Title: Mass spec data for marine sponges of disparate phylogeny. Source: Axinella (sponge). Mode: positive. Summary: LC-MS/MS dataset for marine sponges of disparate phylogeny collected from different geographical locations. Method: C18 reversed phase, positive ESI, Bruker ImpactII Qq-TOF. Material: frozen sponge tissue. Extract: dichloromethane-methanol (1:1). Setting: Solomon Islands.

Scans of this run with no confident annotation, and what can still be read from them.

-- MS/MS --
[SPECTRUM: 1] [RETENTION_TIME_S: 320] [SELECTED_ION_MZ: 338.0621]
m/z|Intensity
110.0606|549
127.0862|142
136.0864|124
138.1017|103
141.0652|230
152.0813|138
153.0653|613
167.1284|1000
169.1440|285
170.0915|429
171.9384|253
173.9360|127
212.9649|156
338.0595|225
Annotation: Unassigned.

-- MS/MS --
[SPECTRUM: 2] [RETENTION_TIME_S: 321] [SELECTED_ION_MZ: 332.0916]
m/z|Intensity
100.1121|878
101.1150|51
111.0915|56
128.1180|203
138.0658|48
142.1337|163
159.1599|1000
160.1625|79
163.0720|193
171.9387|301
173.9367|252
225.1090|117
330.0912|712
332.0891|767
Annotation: Fragments with one fitting formula: 111.0915 C6H11N2+, 100.1121 C6H14N+.

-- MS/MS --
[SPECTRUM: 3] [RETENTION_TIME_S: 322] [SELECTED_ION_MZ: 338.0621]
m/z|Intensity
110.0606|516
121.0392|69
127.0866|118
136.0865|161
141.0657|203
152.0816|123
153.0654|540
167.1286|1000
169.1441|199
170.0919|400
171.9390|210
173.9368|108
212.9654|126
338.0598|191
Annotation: Fragments with one fitting formula: 141.0657 C6H9N2O2+. Tentative formulas, best first: C13H17BrN5O+, score 0.08.

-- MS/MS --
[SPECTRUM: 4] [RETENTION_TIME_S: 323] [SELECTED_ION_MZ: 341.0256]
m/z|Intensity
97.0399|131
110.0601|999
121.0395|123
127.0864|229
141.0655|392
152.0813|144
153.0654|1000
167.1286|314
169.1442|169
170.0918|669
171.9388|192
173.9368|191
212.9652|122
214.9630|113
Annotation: C12H14BrN4O3+; most likely C12H13BrN4O3 as [M+H]+. No structure assigned. This scan alone may not settle the call.
Peak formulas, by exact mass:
97.0399 = C4H5N2O+
110.0601 = C6H8NO+
121.0395 = C6H5N2O+
127.0864 = C6H11N2O+
141.0655 = C6H9N2O2+ (loss of C6H5BrN2O)
152.0813 = C7H10N3O+ (loss of C5H4BrNO2)
153.0654 = C7H9N2O2+ (loss of C5H5BrN2O)
170.0918 = C7H12N3O2+ (loss of C5H2BrNO)
171.9388 = C5H3BrNO+ (loss of C7H11N3O2)
212.9652 = C7H6BrN2O+ (loss of C5H8N2O2)

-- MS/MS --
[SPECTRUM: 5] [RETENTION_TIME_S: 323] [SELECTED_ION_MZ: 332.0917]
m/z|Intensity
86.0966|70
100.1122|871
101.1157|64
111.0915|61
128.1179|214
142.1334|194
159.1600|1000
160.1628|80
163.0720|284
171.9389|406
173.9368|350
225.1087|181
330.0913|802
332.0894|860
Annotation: Fragments with one fitting formula: 142.1334 C7H16N3+, 111.0915 C6H11N2+, 100.1122 C6H14N+, 86.0966 C5H12N+.

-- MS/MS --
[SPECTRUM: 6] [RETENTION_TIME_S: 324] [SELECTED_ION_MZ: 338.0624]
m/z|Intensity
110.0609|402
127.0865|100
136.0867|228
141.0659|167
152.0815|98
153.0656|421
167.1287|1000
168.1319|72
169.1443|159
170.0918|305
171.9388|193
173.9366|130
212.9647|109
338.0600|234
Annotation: Fragments with one fitting formula: 110.0609 C6H8NO+.

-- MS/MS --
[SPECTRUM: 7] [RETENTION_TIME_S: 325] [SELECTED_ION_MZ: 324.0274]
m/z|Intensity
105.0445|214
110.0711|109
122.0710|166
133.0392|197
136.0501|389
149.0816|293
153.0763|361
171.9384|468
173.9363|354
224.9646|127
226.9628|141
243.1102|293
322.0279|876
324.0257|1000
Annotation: Fragments with one fitting formula: 105.0445 C6H5N2+.

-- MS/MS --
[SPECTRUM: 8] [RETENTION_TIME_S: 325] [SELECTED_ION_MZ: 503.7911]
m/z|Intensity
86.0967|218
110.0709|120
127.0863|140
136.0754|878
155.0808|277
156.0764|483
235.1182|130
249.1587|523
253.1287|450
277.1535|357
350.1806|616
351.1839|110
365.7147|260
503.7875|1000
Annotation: Fragments with one fitting formula: 86.0967 C5H12N+.

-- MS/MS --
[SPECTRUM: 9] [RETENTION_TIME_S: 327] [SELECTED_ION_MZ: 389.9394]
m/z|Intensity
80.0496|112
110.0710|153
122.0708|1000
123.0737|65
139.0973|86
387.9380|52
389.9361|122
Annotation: Reads as inorganic or metal-containing ion. This scan alone may not settle the call.

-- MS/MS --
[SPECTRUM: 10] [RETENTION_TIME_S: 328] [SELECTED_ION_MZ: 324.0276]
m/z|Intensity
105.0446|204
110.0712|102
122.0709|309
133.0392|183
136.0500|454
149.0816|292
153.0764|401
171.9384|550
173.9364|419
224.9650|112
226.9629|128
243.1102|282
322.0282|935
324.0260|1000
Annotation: Fragments with one fitting formula: 105.0446 C6H5N2+.

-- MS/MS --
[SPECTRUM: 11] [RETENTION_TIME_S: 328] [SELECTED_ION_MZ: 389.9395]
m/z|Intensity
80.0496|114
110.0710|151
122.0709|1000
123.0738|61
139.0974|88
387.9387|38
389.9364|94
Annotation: Reads as inorganic or metal-containing ion. This scan alone may not settle the call.

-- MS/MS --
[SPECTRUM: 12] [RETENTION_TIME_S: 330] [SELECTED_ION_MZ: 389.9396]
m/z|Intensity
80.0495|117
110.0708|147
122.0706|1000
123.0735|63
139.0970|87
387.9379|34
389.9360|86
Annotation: Reads as inorganic or metal-containing ion. This scan alone may not settle the call.

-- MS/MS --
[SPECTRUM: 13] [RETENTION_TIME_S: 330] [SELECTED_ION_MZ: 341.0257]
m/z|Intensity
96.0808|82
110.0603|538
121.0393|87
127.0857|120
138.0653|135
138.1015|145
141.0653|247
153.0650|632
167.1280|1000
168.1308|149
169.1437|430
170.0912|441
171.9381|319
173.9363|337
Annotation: Best ion formula, uncertain: C12H14BrN4O3+. This scan alone may not settle the call.

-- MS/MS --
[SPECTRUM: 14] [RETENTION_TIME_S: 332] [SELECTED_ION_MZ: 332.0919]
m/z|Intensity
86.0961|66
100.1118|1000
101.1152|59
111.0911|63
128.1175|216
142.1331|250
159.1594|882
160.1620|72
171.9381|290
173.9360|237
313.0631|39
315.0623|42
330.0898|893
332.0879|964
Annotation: Fragments with one fitting formula: 142.1331 C7H16N3+, 128.1175 C6H14N3+, 100.1118 C6H14N+, 86.0961 C5H12N+.

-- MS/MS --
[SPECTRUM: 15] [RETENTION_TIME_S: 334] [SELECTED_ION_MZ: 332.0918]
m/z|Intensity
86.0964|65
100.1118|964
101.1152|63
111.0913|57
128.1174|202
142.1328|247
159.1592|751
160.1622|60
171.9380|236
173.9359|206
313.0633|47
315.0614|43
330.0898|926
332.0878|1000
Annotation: Fragments with one fitting formula: 128.1174 C6H14N3+, 100.1118 C6H14N+, 86.0964 C5H12N+.

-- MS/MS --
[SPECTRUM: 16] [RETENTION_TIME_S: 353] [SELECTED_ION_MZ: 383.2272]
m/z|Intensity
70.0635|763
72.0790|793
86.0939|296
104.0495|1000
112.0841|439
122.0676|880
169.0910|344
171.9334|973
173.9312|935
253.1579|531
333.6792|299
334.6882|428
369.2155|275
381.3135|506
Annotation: Fragments with one fitting formula: 104.0495 C7H6N+.

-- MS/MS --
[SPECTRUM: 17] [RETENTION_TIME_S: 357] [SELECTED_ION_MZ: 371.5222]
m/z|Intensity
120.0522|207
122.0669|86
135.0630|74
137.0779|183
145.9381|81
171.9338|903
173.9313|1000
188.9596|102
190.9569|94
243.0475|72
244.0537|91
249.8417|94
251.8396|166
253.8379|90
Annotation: Reads as inorganic or metal-containing ion.

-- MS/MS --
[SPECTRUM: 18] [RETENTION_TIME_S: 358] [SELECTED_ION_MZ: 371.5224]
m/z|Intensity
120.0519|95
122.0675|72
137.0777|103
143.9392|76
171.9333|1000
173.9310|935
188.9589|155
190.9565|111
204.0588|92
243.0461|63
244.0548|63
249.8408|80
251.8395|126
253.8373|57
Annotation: Reads as inorganic or metal-containing ion.

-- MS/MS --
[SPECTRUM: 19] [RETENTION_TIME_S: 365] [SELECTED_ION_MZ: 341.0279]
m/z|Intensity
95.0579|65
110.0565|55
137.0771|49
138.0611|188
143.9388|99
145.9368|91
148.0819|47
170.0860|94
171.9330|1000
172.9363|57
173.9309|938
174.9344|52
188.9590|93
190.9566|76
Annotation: Reads as inorganic or metal-containing ion.

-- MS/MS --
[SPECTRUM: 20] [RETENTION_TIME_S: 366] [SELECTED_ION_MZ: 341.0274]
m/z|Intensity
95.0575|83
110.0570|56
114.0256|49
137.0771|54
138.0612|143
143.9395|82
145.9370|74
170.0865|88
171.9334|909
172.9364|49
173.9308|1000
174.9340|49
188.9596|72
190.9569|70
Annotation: Reads as inorganic or metal-containing ion.

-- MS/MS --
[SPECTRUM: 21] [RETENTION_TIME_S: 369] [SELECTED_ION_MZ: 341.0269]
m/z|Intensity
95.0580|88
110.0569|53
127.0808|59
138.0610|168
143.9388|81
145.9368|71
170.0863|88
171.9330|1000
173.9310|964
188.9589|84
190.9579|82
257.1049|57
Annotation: Reads as inorganic or metal-containing ion.

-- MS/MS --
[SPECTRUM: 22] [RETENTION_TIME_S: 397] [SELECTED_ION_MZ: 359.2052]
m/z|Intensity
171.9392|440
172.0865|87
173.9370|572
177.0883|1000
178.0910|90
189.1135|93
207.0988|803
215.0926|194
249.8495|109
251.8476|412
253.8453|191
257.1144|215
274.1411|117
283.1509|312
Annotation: Ion formula C14H27N6O5+; adduct and structure open. This scan alone may not settle the call.
Peak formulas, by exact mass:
172.0865 = C10H10N3+ (loss of C4H17N3O5)
207.0988 = C7H15N2O5+ (loss of C7H12N4)
274.1411 = C11H20N3O5+ (loss of C3H7N3)
283.1509 = C11H19N6O3+ (loss of C3H8O2)
Ranked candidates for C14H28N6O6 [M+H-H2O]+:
COCN(CO)c1nc(N(COC)COC)nc(N(COC)COC)n1: 0.30
not listed: 0.70

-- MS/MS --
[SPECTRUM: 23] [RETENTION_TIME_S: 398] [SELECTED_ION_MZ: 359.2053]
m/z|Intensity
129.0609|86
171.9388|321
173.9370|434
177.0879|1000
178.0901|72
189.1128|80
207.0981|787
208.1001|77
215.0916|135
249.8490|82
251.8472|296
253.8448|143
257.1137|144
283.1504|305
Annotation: Ion formula C14H27N6O5+; adduct and structure open. This scan alone may not settle the call.
Peak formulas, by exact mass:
207.0981 = C7H15N2O5+ (loss of C7H12N4)
283.1504 = C11H19N6O3+ (loss of C3H8O2)
Ranked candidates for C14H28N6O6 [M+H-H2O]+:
COCN(CO)c1nc(N(COC)COC)nc(N(COC)COC)n1: 0.30
not listed: 0.70

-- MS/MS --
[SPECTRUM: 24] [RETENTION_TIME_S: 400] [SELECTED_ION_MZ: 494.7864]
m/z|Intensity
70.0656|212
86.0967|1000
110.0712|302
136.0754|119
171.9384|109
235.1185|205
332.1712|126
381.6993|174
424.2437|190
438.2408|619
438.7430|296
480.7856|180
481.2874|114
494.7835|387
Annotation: Fragments with one fitting formula: 86.0967 C5H12N+, 70.0656 C4H8N+.

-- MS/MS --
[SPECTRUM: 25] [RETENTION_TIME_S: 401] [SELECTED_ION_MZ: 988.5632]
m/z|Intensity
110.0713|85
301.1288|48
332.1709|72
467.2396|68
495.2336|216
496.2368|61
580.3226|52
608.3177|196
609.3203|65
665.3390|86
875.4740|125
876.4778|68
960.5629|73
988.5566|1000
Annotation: C50H74N11O10+; most likely C50H73N11O10 as [M+H]+. No structure assigned.
Peak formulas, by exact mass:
110.0713 = C5H8N3+
960.5629 = C49H74N11O9+ (loss of CO)
988.5566 = precursor

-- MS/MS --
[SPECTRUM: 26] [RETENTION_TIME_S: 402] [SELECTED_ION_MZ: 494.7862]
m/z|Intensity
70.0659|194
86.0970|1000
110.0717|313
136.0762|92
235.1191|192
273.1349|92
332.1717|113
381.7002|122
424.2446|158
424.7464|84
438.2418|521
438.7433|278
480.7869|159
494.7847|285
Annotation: Fragments with one fitting formula: 86.0970 C5H12N+, 70.0659 C4H8N+.

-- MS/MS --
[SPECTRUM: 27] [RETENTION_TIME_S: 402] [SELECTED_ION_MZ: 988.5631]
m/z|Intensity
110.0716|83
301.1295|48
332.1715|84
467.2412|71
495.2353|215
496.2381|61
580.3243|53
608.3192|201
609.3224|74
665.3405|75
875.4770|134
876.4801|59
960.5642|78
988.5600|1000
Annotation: C50H74N11O10+; most likely C50H73N11O10 as [M+H]+. No structure assigned.
Peak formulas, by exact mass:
110.0716 = C5H8N3+
960.5642 = C49H74N11O9+ (loss of CO)
988.5600 = precursor

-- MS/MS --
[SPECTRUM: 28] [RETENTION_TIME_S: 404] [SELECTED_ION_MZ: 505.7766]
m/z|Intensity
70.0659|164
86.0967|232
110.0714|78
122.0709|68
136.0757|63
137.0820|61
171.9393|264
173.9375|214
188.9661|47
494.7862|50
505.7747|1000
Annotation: Fragments with one fitting formula: 86.0967 C5H12N+, 70.0659 C4H8N+.

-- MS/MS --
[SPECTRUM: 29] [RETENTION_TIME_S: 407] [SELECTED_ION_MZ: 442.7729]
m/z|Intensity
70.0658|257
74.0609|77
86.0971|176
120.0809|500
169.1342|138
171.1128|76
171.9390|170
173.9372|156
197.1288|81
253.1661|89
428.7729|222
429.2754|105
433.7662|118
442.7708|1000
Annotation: Fragments with one fitting formula: 120.0809 C8H10N+, 86.0971 C5H12N+, 74.0609 C3H8NO+, 70.0658 C4H8N+.
